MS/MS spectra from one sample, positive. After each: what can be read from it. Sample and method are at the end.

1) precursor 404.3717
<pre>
  369.3351|100 "C23H45O3+ (H2O + NH3 lost)"
  387.3437|69
  295.2986|19 "C20H39O+"
  404.3734|9 "C23H50NO4+ precursor"
  313.3102|6 "C20H41O2+ (C3H9NO2 lost)"
  277.2914|3
  71.0873|3
  95.0872|3
  85.1018|2
  81.0701|2
  123.1181|2
  97.1012|2
</pre>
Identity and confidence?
Tentatively the lipid MG 20:0 (C23H46O4, [M+NH4]+). RT 285 s.

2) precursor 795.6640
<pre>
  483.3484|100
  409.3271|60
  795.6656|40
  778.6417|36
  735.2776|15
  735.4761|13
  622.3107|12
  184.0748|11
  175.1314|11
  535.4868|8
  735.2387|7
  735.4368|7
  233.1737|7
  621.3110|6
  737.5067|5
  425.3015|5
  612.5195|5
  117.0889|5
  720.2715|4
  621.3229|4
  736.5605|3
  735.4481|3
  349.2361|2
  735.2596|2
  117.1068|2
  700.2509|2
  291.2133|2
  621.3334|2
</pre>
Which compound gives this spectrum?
Composition C46H92NaO8+; not identified further. Another ion of the same compound would help confirm this. RT 287 s.

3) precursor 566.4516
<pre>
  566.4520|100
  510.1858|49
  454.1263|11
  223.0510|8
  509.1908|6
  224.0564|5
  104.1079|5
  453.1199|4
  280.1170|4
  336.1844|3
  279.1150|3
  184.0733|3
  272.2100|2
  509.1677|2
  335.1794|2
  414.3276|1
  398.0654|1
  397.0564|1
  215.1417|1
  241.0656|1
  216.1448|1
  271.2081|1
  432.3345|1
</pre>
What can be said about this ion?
Tentative composition C30H65NO6P+. RT 288 s.

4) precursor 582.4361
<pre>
  431.3370|100 "C24H47O6+"
  413.3238|83
  565.4091|76 "C33H57O7+ (NH3 lost)"
  582.4348|20 "C33H60NO7+ precursor"
  565.2447|19
  547.3973|10 "C33H55O6+ (H2O + NH3 lost)"
  129.0541|9 "C6H9O3+"
  267.2671|5
  147.0650|5 "C6H11O4+"
  509.1792|5
  69.0350|3
  285.2796|3
  111.0443|2
  223.0506|2
</pre>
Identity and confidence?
Tentative composition C33H60NO7+. RT 289 s.

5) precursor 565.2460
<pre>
  565.2482|100 "C29H43O7P2+ precursor"
  509.1834|81 "C25H35O7P2+ (C4H8 lost)"
  453.1214|22 "C21H27O7P2+"
  223.0514|19
  279.1133|13 "C8H25O6P2+"
  335.1765|7
  271.2047|5 "C19H27O+"
  397.0635|4 "C17H19O7P2+"
  413.3230|3
  371.0542|3
  215.1445|2
  241.0610|2
  297.1244|2
  431.3313|2
</pre>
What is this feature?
Tentative composition C29H43O7P2+. RT 290 s.

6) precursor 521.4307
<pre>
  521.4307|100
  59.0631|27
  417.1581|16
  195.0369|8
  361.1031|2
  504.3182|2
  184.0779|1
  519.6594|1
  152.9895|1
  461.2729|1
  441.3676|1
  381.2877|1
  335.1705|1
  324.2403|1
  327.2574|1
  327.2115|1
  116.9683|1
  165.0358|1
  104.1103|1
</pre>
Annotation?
Composition C31H57N2O4+; not identified further. Another ion of the same compound would help confirm this. RT 300 s.

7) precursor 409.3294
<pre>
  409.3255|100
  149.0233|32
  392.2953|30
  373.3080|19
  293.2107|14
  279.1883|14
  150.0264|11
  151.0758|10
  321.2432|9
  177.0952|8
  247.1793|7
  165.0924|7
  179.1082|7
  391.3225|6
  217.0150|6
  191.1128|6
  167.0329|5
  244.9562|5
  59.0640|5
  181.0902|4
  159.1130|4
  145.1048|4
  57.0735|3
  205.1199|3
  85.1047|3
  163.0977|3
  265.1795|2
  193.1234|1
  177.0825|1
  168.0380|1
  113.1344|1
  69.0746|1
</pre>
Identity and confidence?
Precursor loses H2O to 391.3225. By mass alone: 165.0924 C10H13O2+. Formula: undetermined. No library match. RT 303 s.

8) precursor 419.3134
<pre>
  149.0237|100 "C8H5O3+"
  419.3188|67 "C26H43O4+ precursor"
  275.1660|36 "C17H23O3+"
  127.1493|18 "C9H19+"
  71.0871|17
  85.1027|13
  314.9961|11
  153.0521|8
  57.0730|6
  293.1639|6
  298.9710|6
  293.1812|5
  121.0317|4
  340.9324|3
  195.0340|3
  313.9857|2
</pre>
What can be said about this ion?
Tentative composition C26H43O4+. This spectrum alone may not be enough to confirm it. RT 303 s.
Structure candidates for C26H42O4 [M+H]+, most likely first: Diisononyl phthalate, CC(C)CCCCCCOC(=O)c1ccccc1C(=O)OCCCCCCC(C)C: 29%; Bis(3,5,5-trimethylhexyl) phthalate, CC(CCOC(=O)c1ccccc1C(=O)OCCC(C)CC(C)(C)C)CC(C)(C)C: 4%; none of these: 67%

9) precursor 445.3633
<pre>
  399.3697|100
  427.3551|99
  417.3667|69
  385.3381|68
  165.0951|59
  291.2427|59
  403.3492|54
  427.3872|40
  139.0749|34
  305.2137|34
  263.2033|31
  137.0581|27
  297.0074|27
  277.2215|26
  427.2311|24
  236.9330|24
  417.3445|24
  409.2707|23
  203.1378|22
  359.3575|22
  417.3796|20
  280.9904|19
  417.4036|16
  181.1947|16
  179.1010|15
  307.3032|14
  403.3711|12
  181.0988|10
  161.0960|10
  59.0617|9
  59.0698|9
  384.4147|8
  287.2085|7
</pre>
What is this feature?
Tentative composition C29H49O3+. A better scan would help confirm this. RT 303 s.

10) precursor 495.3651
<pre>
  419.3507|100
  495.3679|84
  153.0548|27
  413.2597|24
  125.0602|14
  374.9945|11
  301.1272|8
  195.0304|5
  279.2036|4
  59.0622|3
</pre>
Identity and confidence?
Formula candidates: C29H51O6+ 0.29. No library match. RT 304 s.

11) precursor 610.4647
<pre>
  431.3869|100 "C29H51O2+"
  165.0924|33 "C10H13O2+"
  355.0699|13
  593.4393|5 "C35H61O7+ (NH3 lost)"
  221.0822|2
  503.1084|2
</pre>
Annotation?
[M+NH4]+ of C35H60O7; a weak lead is Cc1c(C)c2c(c(C)c1OC1OC(CO)C(O)C(O)C1O)CCC(C)(CCCC(C)CCCC(C)CCCC(C)C)O2 or something close to it. Likely class: Prenol lipids. RT 304 s.
Structure candidates for C35H60O7 [M+NH4]+, most likely first: Cc1c(C)c2c(c(C)c1OC1OC(CO)C(O)C(O)C1O)CCC(C)(CCCC(C)CCCC(C)CCCC(C)C)O2: 67%; Cc1c(C)c2c(c(C)c1OC1OC(C(O)CO)C(O)C1O)CCC(C)(CCCC(C)CCCC(C)CCCC(C)C)O2: 5%; none of these: 28%

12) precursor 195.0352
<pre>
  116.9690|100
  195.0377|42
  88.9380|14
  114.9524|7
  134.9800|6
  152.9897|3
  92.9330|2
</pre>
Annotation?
Reads as inorganic or metal-containing ion. RT 308 s.

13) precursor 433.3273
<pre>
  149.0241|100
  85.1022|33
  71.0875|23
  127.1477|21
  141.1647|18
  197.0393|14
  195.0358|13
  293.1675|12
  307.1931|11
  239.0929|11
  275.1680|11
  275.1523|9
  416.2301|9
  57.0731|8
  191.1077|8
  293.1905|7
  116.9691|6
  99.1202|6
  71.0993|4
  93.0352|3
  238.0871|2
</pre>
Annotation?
By mass alone: 141.1647 C10H21+, 127.1477 C9H19+, 85.1022 C6H13+. Formula candidates: C27H45O4+ 0.16. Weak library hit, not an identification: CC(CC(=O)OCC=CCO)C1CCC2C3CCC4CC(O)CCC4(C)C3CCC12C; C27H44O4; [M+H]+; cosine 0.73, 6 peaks. RT 309 s.

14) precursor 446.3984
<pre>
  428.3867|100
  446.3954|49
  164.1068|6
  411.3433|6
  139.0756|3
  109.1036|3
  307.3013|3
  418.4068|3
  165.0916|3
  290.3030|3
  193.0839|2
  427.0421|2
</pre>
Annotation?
Tentative composition C29H52NO2+. Another ion of the same compound would help confirm this. RT 309 s.

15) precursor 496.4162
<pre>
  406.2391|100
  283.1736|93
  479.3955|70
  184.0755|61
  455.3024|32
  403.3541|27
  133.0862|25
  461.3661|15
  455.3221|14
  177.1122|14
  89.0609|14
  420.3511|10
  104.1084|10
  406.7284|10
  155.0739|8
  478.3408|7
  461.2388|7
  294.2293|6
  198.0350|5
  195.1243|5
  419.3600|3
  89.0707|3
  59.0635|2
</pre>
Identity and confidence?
By mass alone: 104.1084 C5H14NO+, 89.0609 C4H9O2+. Formula: undetermined. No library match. RT 309 s.

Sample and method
Source: Homo sapiens
Sample metadata: material: fasted plasma; method: positive mode QTOF; clinical group: bipolar disorder (type I)
Dataset: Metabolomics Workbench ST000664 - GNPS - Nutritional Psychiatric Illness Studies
